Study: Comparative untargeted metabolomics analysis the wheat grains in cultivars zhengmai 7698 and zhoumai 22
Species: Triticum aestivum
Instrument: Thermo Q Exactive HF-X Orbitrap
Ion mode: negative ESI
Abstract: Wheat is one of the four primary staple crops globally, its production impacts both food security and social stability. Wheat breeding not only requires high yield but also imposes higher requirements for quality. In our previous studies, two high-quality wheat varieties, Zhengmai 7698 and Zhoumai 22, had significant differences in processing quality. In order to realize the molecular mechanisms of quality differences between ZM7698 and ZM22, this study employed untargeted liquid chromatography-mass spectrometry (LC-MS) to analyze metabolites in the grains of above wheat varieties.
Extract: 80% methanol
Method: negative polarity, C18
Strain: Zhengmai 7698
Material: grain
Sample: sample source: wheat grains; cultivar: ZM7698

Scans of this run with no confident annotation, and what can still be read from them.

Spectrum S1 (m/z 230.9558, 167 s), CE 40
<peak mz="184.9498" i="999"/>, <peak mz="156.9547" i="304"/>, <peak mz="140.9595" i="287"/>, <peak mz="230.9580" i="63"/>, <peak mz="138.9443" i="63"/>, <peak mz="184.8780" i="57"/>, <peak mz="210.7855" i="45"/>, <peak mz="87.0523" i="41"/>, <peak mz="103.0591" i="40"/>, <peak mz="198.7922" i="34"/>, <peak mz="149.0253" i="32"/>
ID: Reads as inorganic or metal-containing ion.

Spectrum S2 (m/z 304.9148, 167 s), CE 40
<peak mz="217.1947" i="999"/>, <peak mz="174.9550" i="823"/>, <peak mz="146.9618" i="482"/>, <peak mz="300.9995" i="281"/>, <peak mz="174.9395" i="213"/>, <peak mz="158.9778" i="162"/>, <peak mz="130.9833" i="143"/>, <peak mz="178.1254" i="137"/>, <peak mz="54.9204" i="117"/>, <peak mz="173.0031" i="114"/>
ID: Reads as inorganic or metal-containing ion. A better scan would help confirm this.

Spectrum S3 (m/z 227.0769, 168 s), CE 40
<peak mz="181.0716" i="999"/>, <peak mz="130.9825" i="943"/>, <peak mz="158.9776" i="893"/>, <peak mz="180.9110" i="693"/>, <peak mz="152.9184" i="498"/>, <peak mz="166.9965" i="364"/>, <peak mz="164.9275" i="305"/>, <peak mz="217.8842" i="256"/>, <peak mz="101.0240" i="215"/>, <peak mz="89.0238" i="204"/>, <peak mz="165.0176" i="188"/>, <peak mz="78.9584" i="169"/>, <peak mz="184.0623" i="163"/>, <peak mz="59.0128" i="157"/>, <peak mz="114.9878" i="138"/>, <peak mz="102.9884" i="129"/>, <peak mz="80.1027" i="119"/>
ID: The ion is C7H15O8-. A better scan would help confirm this. Much of the strong signal is not assigned to this ion. The spectrum may be mixed.

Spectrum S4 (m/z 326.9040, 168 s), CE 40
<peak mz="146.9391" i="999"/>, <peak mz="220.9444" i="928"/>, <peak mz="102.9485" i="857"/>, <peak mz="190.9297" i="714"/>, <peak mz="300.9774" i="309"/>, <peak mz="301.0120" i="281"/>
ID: Reads as inorganic or metal-containing ion.

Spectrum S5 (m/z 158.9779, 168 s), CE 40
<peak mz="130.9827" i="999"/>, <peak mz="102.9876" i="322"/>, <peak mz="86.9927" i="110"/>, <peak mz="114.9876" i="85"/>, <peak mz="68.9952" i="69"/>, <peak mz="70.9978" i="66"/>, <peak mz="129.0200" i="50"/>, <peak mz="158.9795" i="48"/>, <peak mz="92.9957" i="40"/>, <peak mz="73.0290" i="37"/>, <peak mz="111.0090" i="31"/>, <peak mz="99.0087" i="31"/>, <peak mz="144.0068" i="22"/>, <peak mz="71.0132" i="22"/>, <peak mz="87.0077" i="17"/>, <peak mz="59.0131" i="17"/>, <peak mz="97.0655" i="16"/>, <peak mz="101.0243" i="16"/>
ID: Probably not a sample metabolite as such: magnesium adduct ion, MgC3H3O6-.

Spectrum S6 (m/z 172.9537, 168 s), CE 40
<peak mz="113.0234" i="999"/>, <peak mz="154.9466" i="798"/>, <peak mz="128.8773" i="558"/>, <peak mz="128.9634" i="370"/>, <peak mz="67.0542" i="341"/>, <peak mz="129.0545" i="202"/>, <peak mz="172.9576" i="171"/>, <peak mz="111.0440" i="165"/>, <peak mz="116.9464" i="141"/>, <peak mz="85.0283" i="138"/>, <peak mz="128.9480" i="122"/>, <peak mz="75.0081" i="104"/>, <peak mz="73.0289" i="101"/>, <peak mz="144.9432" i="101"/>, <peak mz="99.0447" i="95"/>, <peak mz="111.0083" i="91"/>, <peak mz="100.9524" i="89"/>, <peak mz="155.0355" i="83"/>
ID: Precursor loses CO2 to 128.9634. No confident formula. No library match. The spectrum may be mixed.

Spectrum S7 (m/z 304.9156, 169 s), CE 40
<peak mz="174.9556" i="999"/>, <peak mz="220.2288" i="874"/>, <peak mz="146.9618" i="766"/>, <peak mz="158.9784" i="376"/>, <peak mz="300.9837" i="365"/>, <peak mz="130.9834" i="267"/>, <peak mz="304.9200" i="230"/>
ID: Reads as inorganic or metal-containing ion.

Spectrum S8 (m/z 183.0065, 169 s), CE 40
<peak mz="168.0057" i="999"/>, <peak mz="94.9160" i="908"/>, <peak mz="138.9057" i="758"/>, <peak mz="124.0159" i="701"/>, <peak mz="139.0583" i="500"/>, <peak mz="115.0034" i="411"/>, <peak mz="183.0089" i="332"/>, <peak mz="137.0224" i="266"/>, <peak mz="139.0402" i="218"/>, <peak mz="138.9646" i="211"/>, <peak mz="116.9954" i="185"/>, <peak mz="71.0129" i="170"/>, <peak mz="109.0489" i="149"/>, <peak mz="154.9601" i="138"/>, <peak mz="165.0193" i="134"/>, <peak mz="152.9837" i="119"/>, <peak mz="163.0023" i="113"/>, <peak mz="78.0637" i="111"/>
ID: No confident formula. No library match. The spectrum may be mixed.

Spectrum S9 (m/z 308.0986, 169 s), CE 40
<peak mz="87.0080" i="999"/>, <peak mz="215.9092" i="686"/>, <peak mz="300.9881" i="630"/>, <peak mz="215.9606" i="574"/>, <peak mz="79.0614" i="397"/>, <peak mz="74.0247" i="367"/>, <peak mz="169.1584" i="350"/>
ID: The ion is C11H18NO9-. Much of the strong signal is not assigned to this ion. The spectrum may be mixed.

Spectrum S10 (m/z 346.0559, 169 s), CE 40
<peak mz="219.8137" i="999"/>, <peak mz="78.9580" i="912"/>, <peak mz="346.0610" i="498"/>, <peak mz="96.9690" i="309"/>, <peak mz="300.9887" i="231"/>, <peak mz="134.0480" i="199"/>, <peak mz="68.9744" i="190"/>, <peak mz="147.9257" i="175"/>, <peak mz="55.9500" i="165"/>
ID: The ion is C10H13N5O7P-.

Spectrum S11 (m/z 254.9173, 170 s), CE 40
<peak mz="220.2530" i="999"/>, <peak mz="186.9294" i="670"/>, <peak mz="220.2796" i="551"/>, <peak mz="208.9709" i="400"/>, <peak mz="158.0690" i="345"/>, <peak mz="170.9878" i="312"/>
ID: Reads as inorganic or metal-containing ion. A better scan would help confirm this. The spectrum may be mixed.

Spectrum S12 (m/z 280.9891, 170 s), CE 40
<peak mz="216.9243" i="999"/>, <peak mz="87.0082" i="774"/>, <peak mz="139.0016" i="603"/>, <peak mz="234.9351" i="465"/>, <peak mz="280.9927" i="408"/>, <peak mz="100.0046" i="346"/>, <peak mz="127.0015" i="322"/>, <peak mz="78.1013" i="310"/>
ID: Reads as inorganic or metal-containing ion. A better scan would help confirm this. The spectrum may be mixed.

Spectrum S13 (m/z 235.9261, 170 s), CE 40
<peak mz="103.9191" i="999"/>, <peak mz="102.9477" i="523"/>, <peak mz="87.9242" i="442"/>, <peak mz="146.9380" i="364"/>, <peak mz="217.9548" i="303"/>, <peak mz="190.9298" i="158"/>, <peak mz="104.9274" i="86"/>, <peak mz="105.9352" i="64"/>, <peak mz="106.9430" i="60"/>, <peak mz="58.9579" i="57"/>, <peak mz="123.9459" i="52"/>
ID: Reads as inorganic or metal-containing ion.

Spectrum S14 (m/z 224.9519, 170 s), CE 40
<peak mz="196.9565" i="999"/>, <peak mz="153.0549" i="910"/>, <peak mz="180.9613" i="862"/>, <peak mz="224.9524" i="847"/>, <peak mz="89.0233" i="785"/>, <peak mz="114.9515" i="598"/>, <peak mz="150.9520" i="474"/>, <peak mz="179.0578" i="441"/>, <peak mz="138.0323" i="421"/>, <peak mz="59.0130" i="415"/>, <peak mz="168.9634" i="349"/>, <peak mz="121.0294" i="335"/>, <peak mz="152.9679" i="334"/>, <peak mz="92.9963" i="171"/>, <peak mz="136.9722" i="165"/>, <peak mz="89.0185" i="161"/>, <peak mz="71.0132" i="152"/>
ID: Precursor loses CO to 196.9565, CO2 to 180.9613. No confident formula. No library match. The spectrum may be mixed.

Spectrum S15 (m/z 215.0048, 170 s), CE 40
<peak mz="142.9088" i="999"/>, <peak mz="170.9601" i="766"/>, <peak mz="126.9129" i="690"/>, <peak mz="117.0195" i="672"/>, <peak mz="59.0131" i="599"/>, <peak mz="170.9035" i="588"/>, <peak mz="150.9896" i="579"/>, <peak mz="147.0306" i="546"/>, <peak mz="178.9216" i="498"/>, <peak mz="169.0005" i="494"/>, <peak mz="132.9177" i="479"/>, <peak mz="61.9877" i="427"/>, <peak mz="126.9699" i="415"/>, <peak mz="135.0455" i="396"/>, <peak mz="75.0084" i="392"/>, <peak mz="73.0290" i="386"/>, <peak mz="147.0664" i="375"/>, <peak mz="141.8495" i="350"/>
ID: Ion formula probably C5H3N4O6-. Possibly formed in the source. Much of the strong signal is not assigned to this ion. The spectrum may be mixed.

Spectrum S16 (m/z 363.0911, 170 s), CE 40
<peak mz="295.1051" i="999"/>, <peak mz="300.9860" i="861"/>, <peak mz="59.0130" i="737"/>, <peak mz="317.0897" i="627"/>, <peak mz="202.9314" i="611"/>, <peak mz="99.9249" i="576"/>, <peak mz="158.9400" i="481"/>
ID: Ion formula probably C12H20NaO11-. Another ion of the same compound would help confirm this. Much of the strong signal is not assigned to this ion.

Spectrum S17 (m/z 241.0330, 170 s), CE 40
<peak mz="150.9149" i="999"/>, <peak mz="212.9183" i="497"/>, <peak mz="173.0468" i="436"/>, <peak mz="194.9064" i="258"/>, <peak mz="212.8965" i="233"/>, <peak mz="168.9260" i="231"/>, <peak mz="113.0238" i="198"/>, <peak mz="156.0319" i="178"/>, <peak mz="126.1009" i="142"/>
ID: Reads as inorganic or metal-containing ion. The spectrum may be mixed.

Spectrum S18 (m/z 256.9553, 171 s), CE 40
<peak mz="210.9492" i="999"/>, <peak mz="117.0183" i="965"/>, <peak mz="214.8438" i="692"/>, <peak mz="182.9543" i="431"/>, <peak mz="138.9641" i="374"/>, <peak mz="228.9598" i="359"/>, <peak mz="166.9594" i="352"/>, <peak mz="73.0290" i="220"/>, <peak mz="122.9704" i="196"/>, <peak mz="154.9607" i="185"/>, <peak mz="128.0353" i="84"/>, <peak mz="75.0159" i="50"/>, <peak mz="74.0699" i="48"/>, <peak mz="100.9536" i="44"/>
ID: Reads as inorganic or metal-containing ion. A better scan would help confirm this. The spectrum may be mixed.

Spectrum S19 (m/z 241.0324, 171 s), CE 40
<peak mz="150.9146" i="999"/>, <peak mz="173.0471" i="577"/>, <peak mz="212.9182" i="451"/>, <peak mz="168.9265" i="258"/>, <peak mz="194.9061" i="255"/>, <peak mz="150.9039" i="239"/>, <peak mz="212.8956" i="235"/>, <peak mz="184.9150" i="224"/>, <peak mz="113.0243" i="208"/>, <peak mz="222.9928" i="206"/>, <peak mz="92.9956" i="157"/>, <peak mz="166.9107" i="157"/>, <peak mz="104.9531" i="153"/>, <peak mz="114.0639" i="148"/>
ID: Reads as inorganic or metal-containing ion. The spectrum may be mixed.

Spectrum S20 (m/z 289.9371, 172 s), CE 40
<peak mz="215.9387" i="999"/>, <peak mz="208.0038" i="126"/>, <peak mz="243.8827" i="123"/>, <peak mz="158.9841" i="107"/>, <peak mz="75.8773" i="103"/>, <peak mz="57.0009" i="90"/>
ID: Reads as inorganic or metal-containing ion.

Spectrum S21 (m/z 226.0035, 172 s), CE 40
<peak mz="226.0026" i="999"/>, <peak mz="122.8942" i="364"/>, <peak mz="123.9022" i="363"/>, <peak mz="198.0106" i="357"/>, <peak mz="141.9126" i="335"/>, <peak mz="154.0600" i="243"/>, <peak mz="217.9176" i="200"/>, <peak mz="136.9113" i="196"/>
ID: Reads as inorganic or metal-containing ion. The spectrum may be mixed.

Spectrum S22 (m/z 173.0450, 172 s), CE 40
<peak mz="113.0232" i="999"/> = C5H5O3- (C2H4O2 lost), <peak mz="154.9464" i="739"/>, <peak mz="173.0445" i="588"/> = precursor, <peak mz="128.8769" i="417"/>, <peak mz="67.0540" i="343"/> = C5H7- (C2H2O5 lost), <peak mz="128.9632" i="259"/>, <peak mz="129.0544" i="241"/> = C6H9O3- (CO2 lost), <peak mz="111.0437" i="154"/> = C6H7O2- (CH2O3 lost), <peak mz="75.0076" i="115"/> = C2H3O3- (C5H6O2 lost), <peak mz="116.9465" i="103"/>, <peak mz="85.0282" i="103"/> = C4H5O2- (C3H4O3 lost), <peak mz="99.0448" i="91"/> = C5H7O2- (C2H2O3 lost), <peak mz="144.9433" i="84"/>, <peak mz="128.9480" i="76"/>, <peak mz="100.9526" i="76"/>, <peak mz="131.0830" i="74"/>, <peak mz="155.0362" i="70"/>, <peak mz="59.0130" i="68"/> = C2H3O2- (C5H6O3 lost)
ID: Ion formula probably C7H9O5-.

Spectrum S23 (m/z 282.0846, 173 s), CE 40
<peak mz="150.0412" i="999"/> = C5H4N5O- (C5H8O4 lost), <peak mz="282.0836" i="435"/> = precursor, <peak mz="117.0195" i="282"/>, <peak mz="133.0160" i="199"/>, <peak mz="154.9631" i="73"/>, <peak mz="73.0290" i="68"/> = C3H5O2-, <peak mz="72.0086" i="62"/> = C2H2NO2-
ID: Tentatively Guanosine, Nc1nc2c(ncn2C2OC(CO)C(O)C2O)c(=O)[nH]1 or a related isomer (C10H13N5O5, [M-H]-). Likely class: Purine nucleosides.
Chance of each structure for C10H13N5O5 [M-H]-: 0.21 Guanosine, Nc1nc2c(ncn2C2OC(CO)C(O)C2O)c(=O)[nH]1; 0.03 Crotonoside, Nc1nc(O)nc2c1ncn2C1OC(CO)C(O)C1O; 0.76 none of these

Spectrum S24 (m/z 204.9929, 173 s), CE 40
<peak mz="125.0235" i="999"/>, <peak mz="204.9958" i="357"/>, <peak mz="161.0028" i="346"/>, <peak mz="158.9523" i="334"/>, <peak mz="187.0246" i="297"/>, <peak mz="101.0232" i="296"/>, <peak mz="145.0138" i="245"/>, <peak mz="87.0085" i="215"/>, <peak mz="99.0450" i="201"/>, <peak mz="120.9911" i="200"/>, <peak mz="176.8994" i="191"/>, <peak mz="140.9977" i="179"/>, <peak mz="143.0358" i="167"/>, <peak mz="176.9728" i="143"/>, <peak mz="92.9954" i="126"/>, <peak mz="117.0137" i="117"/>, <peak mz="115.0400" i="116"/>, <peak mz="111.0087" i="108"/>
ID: Precursor loses CO2 to 161.0028. No confident formula. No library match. The spectrum may be mixed.

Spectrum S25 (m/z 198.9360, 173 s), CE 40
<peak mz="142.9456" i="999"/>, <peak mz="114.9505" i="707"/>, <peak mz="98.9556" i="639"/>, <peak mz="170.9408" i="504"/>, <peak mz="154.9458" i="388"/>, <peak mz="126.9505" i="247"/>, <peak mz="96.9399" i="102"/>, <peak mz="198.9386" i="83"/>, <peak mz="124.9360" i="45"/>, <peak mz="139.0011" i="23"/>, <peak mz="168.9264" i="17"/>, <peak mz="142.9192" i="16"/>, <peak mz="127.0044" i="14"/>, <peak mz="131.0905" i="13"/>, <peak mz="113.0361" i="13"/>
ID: Reads as inorganic or metal-containing ion.
